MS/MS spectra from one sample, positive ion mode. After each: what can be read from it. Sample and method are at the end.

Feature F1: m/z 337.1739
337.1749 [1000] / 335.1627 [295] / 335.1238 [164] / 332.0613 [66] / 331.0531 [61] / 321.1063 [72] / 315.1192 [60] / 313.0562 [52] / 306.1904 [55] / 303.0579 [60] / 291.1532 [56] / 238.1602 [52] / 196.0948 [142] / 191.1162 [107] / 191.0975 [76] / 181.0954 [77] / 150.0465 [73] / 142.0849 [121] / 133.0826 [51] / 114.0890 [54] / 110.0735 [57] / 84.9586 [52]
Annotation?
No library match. Formula: undetermined. Losses from the precursor: C6H10O4 to 191.1162. Eluted at 132 s.

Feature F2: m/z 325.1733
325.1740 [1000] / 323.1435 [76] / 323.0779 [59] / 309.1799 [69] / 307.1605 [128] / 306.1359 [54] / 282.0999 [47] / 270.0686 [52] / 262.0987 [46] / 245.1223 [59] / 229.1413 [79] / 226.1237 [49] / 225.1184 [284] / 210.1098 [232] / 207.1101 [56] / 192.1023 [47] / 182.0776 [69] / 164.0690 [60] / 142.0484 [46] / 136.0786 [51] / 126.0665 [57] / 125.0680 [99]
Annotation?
Tentative composition C14H26N2NaO5+. Eluted at 134 s.

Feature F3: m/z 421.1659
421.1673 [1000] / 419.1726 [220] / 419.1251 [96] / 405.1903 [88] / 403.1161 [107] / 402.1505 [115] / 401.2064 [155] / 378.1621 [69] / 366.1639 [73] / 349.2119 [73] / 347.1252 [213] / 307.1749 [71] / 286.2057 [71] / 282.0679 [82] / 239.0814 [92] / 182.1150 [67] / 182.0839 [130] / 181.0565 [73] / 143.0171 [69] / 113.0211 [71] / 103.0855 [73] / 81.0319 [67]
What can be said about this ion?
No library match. Formula: undetermined. Low-mass fragments fit 103.0855 C4H11N2O+. Eluted at 136 s.

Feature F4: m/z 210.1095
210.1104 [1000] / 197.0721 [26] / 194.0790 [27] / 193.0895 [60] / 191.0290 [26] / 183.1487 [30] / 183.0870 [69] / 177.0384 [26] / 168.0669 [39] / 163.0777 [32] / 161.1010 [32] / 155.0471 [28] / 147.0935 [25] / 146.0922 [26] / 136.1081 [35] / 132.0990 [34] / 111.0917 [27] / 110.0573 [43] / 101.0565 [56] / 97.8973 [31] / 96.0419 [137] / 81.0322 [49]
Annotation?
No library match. Formula: undetermined. Losses from the precursor: CH2O2 + H2O to 146.0922, C2H2O3 to 136.1081. Eluted at 136 s.

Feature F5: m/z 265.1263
252.1170 [62] / 235.1139 [75] / 220.0599 [86] / 203.0670 [62] / 202.0572 [60] / 186.0909 [62] / 175.0452 [73] / 174.1674 [86] / 163.0940 [162] / 147.0642 [363] (C6H11O4+) / 145.0469 [130] / 133.0854 [113] (C6H13O3+) / 131.0681 [73] / 120.0771 [261] / 119.0698 [272] (C5H11O3+) / 104.0786 [62] / 104.0405 [147] / 103.0742 [447] (C5H11O2+) / 103.0375 [1000] / 102.9718 [92] / 89.0576 [86] / 87.0429 [355] (C4H7O2+)
Best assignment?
Tentative composition C11H21O7+. This scan alone may not settle the call. Eluted at 141 s.

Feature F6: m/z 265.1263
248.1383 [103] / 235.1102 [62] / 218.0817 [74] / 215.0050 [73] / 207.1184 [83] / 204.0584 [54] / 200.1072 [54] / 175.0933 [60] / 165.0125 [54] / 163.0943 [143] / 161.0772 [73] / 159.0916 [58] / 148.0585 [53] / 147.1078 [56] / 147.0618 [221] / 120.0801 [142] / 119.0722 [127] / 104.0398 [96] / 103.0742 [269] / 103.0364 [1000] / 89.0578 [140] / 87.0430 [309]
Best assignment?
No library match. Formula: undetermined. Losses from the precursor: C6H10O5 to 103.0742. Low-mass fragments fit 87.0430 C4H7O2+. Eluted at 142 s.

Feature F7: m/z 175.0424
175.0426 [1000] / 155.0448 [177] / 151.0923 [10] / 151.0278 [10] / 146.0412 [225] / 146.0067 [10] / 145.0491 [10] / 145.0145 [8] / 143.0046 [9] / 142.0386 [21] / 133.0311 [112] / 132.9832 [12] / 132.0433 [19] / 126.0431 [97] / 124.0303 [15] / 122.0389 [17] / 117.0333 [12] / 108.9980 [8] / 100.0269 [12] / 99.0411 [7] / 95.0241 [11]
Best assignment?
Tentative composition C7H11O3S+. Another ion of the same compound would help confirm this. Eluted at 142 s.

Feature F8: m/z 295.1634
295.1635 [1000] (C15H23N2O4+ (precursor)) / 286.1382 [14] / 277.1574 [15] / 277.1121 [19] / 277.0608 [17] / 250.1410 [13] / 238.0670 [12] / 205.0975 [11] (C11H13N2O2+) / 196.1116 [35] (C14H14N+) / 195.1120 [157] (C10H15N2O2+) / 163.0991 [17] (C10H13NO+•) / 151.0832 [13] / 150.0538 [14] (C8H8NO2+) / 146.0379 [15] / 134.0607 [12] (C8H8NO+) / 133.0747 [15] (C8H9N2+) / 133.0533 [12] / 103.0354 [12] / 101.0576 [21] / 89.0582 [11] / 86.0941 [11] / 84.0698 [13]
Annotation?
Likely formula C15H22N2O4 ([M+H]+, ion C15H23N2O4+). This scan alone may not settle the call. Eluted at 143 s.

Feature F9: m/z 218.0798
218.0795 [1000] (C12H12NO3+ (precursor)) / 215.0674 [18] / 201.1761 [16] / 201.1104 [18] / 201.0721 [83] / 200.0693 [687] (C12H10NO2+) / 200.0003 [14] / 190.0179 [28] / 176.0708 [44] (C10H10NO2+) / 173.0764 [60] / 173.0266 [24] / 172.0743 [622] (C11H10NO+) / 170.0554 [14] / 163.0975 [29] / 162.0518 [77] / 161.0826 [17] / 155.1005 [15] / 151.0709 [24] / 145.9268 [30] / 144.0783 [38] / 143.0709 [41] / 97.0647 [17]
Identity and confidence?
Likely formula C12H11NO3 ([M+H]+, ion C12H12NO3+). Eluted at 143 s.

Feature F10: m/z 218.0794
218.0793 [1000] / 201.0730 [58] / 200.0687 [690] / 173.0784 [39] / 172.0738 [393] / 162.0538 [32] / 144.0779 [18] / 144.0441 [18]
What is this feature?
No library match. Ranked ion formulas (unconfirmed): C5H17NO6P+ 0.40; C10H13NNaO3+ 0.18. Losses from the precursor: H2O to 200.0687, CH2O2 to 172.0738. Eluted at 143 s.

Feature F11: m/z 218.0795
218.0795 [1000] (C12H12NO3+ (precursor)) / 201.0718 [51] / 200.0690 [455] (C12H10NO2+) / 173.0757 [27] / 172.0742 [275] (C11H10NO+) / 162.0526 [12]
Identity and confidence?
Likely formula C12H11NO3 ([M+H]+, ion C12H12NO3+). Eluted at 144 s.

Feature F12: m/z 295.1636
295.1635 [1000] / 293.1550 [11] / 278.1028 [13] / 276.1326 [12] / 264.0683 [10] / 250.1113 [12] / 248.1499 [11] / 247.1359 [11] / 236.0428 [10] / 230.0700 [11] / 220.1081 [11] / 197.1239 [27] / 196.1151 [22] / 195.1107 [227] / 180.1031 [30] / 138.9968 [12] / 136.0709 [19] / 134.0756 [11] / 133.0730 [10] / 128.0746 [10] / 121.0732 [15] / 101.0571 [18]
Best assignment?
Ion formula C15H23N2O4+; adduct and structure open. This scan alone may not settle the call. Eluted at 144 s.

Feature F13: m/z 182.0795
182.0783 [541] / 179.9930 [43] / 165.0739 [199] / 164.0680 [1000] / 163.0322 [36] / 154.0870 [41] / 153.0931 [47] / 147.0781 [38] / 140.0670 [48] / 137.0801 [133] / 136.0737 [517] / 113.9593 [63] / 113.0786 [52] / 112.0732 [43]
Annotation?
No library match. Ranked ion formulas (unconfirmed): C7H13NNaO3+ 0.12. Losses from the precursor: H2O to 164.0680, CH2O2 to 136.0737. Eluted at 146 s.

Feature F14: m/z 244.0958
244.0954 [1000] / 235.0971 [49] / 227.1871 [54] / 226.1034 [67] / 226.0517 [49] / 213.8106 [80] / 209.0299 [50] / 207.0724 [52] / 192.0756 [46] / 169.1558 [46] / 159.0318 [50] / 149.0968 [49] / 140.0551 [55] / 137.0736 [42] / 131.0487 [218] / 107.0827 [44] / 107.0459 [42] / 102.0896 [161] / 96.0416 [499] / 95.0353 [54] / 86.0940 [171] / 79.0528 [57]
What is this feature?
Tentative composition C14H14NO3+. This scan alone may not settle the call. Eluted at 148 s.

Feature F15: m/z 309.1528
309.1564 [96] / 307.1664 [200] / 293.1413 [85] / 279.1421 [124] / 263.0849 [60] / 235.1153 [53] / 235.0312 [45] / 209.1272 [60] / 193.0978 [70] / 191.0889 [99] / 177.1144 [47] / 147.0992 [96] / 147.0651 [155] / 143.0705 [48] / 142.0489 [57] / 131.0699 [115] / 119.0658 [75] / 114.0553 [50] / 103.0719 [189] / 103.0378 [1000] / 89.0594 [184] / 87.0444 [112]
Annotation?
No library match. Ranked ion formulas (unconfirmed): C13H25O8+ 0.10. Losses from the precursor: CH2O to 279.1421. Low-mass fragments fit 142.0489 C6H8NO3+, 103.0378 C4H7O3+, 89.0594 C4H9O2+, 87.0444 C4H7O2+. Commonly read as 89.0594 (polyethylene glycol unit), though other structures fit. Eluted at 150 s.

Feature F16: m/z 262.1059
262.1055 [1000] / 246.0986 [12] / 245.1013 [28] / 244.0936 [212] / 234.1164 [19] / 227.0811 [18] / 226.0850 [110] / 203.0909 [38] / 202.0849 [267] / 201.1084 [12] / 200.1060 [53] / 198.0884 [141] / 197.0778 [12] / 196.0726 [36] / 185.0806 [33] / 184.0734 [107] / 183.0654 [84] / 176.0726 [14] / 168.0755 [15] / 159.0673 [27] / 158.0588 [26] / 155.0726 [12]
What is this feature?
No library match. Formula: undetermined. Losses from the precursor: 2 H2O to 226.0850, C2H4O2 to 202.0849, CH2O2 + H2O to 198.0884. Eluted at 150 s.

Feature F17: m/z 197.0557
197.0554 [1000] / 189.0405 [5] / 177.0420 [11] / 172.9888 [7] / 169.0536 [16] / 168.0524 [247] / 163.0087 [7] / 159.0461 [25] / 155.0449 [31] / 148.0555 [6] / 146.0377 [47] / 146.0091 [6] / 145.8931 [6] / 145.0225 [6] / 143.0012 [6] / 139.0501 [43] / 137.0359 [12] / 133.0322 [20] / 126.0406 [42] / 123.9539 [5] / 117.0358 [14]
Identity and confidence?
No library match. Ranked ion formulas (unconfirmed): C8H9N2O4+ 0.23. Losses from the precursor: C2H2O to 155.0449. Eluted at 152 s.

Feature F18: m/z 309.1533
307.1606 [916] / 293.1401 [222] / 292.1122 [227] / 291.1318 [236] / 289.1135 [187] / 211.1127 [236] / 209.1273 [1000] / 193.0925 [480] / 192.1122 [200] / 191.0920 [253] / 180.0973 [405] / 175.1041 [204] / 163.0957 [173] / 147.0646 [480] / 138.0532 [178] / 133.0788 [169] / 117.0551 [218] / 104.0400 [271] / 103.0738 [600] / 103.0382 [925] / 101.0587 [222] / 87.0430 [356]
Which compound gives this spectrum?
Tentative composition C13H25O8+. This scan alone may not settle the call. Eluted at 152 s.

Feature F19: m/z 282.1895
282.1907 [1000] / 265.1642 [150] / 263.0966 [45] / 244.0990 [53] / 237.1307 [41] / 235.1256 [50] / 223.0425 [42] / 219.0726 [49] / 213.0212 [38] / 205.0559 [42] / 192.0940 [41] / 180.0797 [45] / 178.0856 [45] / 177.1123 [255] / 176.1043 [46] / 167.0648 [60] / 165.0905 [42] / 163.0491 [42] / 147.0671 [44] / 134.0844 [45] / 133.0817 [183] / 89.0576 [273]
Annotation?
Tentative composition C12H28NO6+. This scan alone may not settle the call. Eluted at 153 s.

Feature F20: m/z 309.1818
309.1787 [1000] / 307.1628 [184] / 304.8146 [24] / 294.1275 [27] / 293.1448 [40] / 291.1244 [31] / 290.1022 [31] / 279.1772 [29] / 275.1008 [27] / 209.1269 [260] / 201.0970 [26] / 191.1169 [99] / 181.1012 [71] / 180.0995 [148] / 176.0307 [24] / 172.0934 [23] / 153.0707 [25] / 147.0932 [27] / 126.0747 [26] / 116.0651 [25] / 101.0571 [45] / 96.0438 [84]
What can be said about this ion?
Tentative composition C16H25N2O4+. This scan alone may not settle the call. Eluted at 153 s.

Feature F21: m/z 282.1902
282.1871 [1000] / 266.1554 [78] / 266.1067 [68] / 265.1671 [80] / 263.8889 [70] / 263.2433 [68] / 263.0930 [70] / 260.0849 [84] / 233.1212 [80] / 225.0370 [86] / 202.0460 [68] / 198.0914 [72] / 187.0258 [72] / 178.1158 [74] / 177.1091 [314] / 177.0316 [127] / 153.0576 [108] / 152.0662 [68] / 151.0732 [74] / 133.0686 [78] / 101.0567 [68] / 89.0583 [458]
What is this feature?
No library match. Formula: undetermined. Eluted at 154 s.

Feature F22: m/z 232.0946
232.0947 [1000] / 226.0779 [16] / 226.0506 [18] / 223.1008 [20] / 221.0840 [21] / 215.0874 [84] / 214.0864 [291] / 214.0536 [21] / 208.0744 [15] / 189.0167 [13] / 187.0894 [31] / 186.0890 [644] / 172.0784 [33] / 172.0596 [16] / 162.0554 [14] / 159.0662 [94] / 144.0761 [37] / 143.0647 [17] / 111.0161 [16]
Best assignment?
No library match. Formula: undetermined. Losses from the precursor: CH2O2 to 186.0890. Eluted at 155 s.

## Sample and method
Organism or sample type: Homo sapiens
Instrument: maXis
Study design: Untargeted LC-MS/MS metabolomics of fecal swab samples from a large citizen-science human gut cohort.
Clinical group: unhealthy (not otherwise specified)
Extract: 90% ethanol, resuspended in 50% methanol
Material: feces
Title: AmericanGut3K dataset
Keywords: Fecal
